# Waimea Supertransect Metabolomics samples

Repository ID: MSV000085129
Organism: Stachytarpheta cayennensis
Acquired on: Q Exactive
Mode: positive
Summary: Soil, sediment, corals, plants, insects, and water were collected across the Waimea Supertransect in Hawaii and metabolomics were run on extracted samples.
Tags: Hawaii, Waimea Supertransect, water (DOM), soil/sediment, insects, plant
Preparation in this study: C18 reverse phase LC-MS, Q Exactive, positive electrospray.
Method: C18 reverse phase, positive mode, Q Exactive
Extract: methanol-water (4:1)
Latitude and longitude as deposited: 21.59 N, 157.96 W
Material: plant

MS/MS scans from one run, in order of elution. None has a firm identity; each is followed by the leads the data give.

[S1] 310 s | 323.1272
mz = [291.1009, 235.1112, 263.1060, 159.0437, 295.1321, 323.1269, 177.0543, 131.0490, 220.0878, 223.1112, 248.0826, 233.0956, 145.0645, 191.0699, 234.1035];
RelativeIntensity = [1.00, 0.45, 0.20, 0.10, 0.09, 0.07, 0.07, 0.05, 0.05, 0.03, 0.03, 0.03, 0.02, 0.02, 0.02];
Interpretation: Tentative composition C20H19O4+.

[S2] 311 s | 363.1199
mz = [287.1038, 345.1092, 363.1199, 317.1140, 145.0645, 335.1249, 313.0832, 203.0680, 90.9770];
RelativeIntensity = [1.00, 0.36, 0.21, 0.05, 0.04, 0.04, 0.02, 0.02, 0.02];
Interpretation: Likely formula C20H20O5 ([M+Na]+, ion C20H20NaO5+). (p = 0.73).
Annotated peaks: 145.0645 C10H9O+; 287.1038 C18H16NaO2+ (C2H4O3 lost); 335.1249 C19H20NaO4+ (CO lost); 345.1092 C20H18NaO4+ (H2O lost); 363.1199 precursor

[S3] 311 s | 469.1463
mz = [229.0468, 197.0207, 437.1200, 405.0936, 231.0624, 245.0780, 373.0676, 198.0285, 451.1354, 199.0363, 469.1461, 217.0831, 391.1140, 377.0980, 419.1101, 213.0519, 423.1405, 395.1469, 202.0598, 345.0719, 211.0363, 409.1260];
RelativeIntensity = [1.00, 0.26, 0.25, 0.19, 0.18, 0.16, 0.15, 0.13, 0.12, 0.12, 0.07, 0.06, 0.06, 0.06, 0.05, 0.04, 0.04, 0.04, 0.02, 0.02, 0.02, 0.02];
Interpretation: Tentative composition C23H26NaO9+. Possibly formed in the source. (p = 0.76).
Annotated peaks: 197.0207 C10H6NaO3+; 198.0285 C10H7NaO3+•; 199.0363 C10H8NaO3+; 213.0519 C11H10NaO3+; 217.0831 C11H14NaO3+; 229.0468 C11H10NaO4+; 231.0624 C11H12NaO4+; 245.0780 C12H14NaO4+; 437.1200 C22H22NaO8+ (CH4O lost); 469.1461 precursor

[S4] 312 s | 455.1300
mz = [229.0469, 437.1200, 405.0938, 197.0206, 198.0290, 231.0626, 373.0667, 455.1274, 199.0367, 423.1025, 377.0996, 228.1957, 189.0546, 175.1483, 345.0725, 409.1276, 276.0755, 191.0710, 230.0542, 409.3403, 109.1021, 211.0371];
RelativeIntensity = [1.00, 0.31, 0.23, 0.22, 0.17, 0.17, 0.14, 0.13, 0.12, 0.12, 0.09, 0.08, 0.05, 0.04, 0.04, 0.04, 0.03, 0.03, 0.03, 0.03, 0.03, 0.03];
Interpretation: Tentative composition C22H24NaO9+. (p = 0.66).
Annotated peaks: 175.1483 C13H19+; 189.0546 C11H9O3+; 197.0206 C10H6NaO3+; 198.0290 C10H7NaO3+•; 199.0367 C10H8NaO3+; 229.0469 C11H10NaO4+; 231.0626 C11H12NaO4+; 377.0996 C20H18NaO6+ (C2H6O3 lost); 437.1200 C22H22NaO8+ (H2O lost); 455.1274 precursor

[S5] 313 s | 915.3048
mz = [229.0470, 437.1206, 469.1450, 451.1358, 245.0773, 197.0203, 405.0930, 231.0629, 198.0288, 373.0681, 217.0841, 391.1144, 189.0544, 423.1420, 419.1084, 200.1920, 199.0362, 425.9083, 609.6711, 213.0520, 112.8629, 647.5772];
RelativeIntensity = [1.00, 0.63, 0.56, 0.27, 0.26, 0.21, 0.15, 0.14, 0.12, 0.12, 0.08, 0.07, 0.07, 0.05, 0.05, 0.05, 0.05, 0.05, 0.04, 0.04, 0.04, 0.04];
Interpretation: Tentative composition C46H52NaO18+. (p = 0.80).
Annotated peaks: 189.0544 C11H9O3+; 197.0203 C10H6NaO3+; 198.0288 C10H7NaO3+•; 199.0362 C10H8NaO3+; 213.0520 C11H10NaO3+; 217.0841 C11H14NaO3+; 229.0470 C11H10NaO4+; 231.0629 C11H12NaO4+; 373.0681 C20H14NaO6+; 423.1420 C22H24NaO7+; 437.1206 C22H22NaO8+; 451.1358 C23H24NaO8+; 469.1450 C32H21O4+

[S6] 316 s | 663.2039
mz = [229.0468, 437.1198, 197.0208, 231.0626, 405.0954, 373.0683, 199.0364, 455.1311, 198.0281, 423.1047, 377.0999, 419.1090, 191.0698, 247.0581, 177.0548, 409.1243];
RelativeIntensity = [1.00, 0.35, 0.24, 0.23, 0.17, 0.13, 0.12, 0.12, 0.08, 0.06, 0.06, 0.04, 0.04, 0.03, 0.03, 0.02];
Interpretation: Likely formula C33H36O13 ([M+Na]+, ion C33H36NaO13+). (p = 0.75).
Annotated peaks: 197.0208 C10H6NaO3+; 199.0364 C10H8NaO3+; 229.0468 C11H10NaO4+; 231.0626 C11H12NaO4+; 373.0683 C20H14NaO6+; 377.0999 C20H18NaO6+; 405.0954 C21H18NaO7+; 423.1047 C21H20NaO8+; 455.1311 C22H24NaO9+

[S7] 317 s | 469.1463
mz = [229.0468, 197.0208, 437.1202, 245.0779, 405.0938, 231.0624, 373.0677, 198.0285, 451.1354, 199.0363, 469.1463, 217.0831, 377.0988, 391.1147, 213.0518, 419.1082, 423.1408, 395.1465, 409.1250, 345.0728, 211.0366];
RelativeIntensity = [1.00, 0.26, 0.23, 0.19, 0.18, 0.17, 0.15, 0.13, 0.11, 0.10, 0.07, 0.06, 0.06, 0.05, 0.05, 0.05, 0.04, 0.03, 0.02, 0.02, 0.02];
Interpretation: Tentative composition C23H26NaO9+. Possibly formed in the source. (p = 0.77).
Annotated peaks: 197.0208 C10H6NaO3+; 198.0285 C10H7NaO3+•; 199.0363 C10H8NaO3+; 213.0518 C11H10NaO3+; 217.0831 C11H14NaO3+; 229.0468 C11H10NaO4+; 231.0624 C11H12NaO4+; 245.0779 C12H14NaO4+; 391.1147 C21H20NaO6+ (C2H6O3 lost); 437.1202 C22H22NaO8+ (CH4O lost); 469.1463 precursor

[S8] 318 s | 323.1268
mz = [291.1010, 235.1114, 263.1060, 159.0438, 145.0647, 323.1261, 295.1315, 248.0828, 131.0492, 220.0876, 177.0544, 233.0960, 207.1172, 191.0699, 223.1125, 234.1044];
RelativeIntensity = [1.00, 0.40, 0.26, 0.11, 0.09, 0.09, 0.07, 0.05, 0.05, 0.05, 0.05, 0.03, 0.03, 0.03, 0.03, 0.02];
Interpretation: Tentative composition C20H19O4+. (p = 0.70).
Annotated peaks: 131.0492 C9H7O+; 145.0647 C10H9O+; 159.0438 C10H7O2+; 177.0544 C10H9O3+; 235.1114 C17H15O+ (C3H4O3 lost); 263.1060 C18H15O2+ (C2H4O2 lost); 291.1010 C19H15O3+ (CH4O lost); 323.1261 precursor

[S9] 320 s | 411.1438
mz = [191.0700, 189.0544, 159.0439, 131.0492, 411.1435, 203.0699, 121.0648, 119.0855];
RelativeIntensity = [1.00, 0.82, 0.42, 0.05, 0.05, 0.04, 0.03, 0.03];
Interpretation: Tentative composition C23H23O7+. Another ion of the same compound would help confirm this. (p = 0.81).
Annotated peaks: 131.0492 C9H7O+; 159.0439 C10H7O2+; 189.0544 C11H9O3+; 191.0700 C11H11O3+; 411.1435 precursor

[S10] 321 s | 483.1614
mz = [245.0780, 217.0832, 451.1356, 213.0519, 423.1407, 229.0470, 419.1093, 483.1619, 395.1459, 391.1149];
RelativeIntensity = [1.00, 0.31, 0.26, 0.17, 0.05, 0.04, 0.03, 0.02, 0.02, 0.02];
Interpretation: Tentative composition C24H28NaO9+. (p = 0.62).
Structure candidates for C24H28O9 [M+Na]+, most likely first: COC(=O)C=CC1=CC2C(=O)C(OC)(OC)C1C(C(=O)OC)C2c1ccc(OC)c(OC)c1 0.36; something else 0.64
Annotated peaks: 213.0519 C11H10NaO3+; 217.0832 C11H14NaO3+; 245.0780 C12H14NaO4+; 423.1407 C22H24NaO7+ (C2H4O2 lost); 451.1356 C23H24NaO8+ (CH4O lost); 483.1619 precursor

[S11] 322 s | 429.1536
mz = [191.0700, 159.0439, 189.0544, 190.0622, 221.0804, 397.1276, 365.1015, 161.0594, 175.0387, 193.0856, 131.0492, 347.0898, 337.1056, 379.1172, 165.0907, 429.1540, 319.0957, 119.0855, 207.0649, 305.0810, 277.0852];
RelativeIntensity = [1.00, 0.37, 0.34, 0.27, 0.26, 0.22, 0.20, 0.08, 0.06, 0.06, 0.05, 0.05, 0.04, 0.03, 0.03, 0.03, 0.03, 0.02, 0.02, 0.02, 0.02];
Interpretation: Likely formula C23H24O8 ([M+H]+, ion C23H25O8+). (p = 0.88).
Structure candidates for C23H24O8 [M+H]+, most likely first: COC(=O)C=Cc1ccc(OCOc2ccc(C=CC(=O)OC)cc2OC)c(OC)c1 0.18; COC(=O)C=Cc1cc(OC)c2c(c1)C(C(=O)OC)C(c1ccc(OC)c(OC)c1)O2 0.07; something else 0.75
Annotated peaks: 131.0492 C9H7O+; 159.0439 C10H7O2+; 161.0594 C10H9O2+; 175.0387 C10H7O3+; 189.0544 C11H9O3+; 190.0622 C11H10O3+•; 191.0700 C11H11O3+; 193.0856 C11H13O3+; 221.0804 C12H13O4+; 365.1015 C21H17O6+ (C2H8O2 lost); 397.1276 C22H21O7+ (CH4O lost); 429.1540 precursor

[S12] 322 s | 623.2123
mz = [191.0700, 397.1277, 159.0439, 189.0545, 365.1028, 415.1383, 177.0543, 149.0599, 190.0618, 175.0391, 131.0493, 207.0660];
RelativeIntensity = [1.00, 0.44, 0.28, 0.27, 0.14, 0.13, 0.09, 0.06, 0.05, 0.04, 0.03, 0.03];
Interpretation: Tentative formulas, best first: C33H35O12+ (score 0.61, explains 82%). The first would be C33H34O12 as [M+H]+. Assuming C33H35O12+: fragment formulas: 415.1383 C22H23O8+, 397.1277 C22H21O7+, 365.1028 C21H17O6+, 191.0700 C11H11O3+, 189.0545 C11H9O3+, 177.0543 C10H9O3+, 175.0391 C10H7O3+, 159.0439 C10H7O2+, 149.0599 C9H9O2+. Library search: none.

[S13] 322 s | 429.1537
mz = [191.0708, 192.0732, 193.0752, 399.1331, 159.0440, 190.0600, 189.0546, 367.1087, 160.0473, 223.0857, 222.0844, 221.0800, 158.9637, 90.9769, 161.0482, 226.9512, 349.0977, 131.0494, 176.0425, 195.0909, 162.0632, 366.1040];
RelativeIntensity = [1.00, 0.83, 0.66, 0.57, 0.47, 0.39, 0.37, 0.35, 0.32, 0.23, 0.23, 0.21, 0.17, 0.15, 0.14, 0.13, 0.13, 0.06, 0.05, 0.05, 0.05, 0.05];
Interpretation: Ion formula C23H25O8+; adduct and structure open. This scan alone may not settle the call. Some main peaks are unassigned, so the spectrum may be mixed.

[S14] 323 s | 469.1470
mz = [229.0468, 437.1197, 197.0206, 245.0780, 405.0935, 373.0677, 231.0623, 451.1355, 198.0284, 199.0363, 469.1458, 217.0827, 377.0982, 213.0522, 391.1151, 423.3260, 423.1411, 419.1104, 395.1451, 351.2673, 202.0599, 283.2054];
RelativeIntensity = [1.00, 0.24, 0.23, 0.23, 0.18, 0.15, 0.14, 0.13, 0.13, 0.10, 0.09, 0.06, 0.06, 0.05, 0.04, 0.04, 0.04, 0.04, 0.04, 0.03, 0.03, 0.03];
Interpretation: Tentative composition C23H26NaO9+. Another ion of the same compound would help confirm this. (p = 0.87).
Annotated peaks: 197.0206 C10H6NaO3+; 198.0284 C10H7NaO3+•; 199.0363 C10H8NaO3+; 213.0522 C11H10NaO3+; 229.0468 C11H10NaO4+; 231.0623 C11H12NaO4+; 245.0780 C12H14NaO4+; 391.1151 C21H20NaO6+ (C2H6O3 lost); 451.1355 C23H24NaO8+ (H2O lost); 469.1458 precursor

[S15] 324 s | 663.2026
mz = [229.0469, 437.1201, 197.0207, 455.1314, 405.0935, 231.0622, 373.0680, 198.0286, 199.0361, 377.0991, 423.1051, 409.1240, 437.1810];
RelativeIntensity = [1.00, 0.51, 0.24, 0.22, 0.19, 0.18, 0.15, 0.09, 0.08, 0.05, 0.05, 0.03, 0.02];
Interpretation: Likely formula C33H36O13 ([M+Na]+, ion C33H36NaO13+). (p = 0.75).
Annotated peaks: 197.0207 C10H6NaO3+; 199.0361 C10H8NaO3+; 229.0469 C11H10NaO4+; 231.0622 C11H12NaO4+; 373.0680 C20H14NaO6+; 377.0991 C20H18NaO6+; 423.1051 C21H20NaO8+; 437.1201 C22H22NaO8+; 455.1314 C22H24NaO9+
